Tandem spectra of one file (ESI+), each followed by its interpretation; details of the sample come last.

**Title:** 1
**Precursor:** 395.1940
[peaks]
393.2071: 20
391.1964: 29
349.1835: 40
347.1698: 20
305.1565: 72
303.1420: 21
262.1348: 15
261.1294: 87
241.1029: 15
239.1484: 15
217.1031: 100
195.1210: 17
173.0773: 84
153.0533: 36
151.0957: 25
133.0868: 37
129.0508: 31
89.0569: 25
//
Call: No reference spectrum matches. Formula: undetermined. tR 2.9 min.

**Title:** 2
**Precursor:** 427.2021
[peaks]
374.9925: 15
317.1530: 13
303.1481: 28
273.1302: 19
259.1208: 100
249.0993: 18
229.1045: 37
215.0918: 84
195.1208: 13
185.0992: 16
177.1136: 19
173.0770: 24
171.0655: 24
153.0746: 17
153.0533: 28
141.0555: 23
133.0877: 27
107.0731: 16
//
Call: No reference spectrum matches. Formula: undetermined. tR 2.2 min.

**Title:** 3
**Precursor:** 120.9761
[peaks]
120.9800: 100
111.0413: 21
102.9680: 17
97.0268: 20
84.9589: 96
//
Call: Likely inorganic or metal-containing ion. tR 4.1 min.

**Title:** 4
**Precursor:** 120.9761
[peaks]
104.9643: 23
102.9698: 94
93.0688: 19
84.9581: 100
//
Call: Likely inorganic or metal-containing ion. This scan alone may not settle the call. tR 4.1 min.

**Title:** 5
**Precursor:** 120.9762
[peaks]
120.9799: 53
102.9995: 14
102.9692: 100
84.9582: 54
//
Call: Likely inorganic or metal-containing ion. This scan alone may not settle the call. tR 4.0 min.

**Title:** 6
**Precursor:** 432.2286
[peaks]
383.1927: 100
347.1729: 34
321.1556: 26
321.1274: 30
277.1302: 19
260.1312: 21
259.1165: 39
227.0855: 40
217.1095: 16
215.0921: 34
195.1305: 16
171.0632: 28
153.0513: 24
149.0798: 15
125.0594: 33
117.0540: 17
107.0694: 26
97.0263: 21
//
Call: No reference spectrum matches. Formula: undetermined. By mass alone: 117.0540 C5H9O3+, 107.0694 C4H11O3+. tR 2.1 min.

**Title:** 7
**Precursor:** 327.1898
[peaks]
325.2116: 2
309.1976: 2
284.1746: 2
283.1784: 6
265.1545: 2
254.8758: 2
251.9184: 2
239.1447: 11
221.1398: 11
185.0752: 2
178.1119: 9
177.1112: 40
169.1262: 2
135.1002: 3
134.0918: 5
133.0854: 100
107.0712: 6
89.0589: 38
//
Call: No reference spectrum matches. Tentative formulas, best first: C16H27N2O5+, score 0.09. By mass alone: 89.0589 C4H9O2+. Possible markers: 89.0589 (polyethylene glycol unit). tR 2.3 min.

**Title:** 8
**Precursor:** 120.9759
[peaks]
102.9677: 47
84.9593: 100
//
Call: Likely inorganic or metal-containing ion. This scan alone may not settle the call. tR 4.0 min.

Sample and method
Source: Homo sapiens
Mass spectrometer: maXis
Study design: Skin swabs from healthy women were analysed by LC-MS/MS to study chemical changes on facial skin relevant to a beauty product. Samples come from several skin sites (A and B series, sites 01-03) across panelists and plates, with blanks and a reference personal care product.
Method: C18 reverse phase, ESI positive, maXis
Material: facial skin swab
Clinical group: healthy
Extract: ethanol-water 1:1
Study: Shiseido skin samples
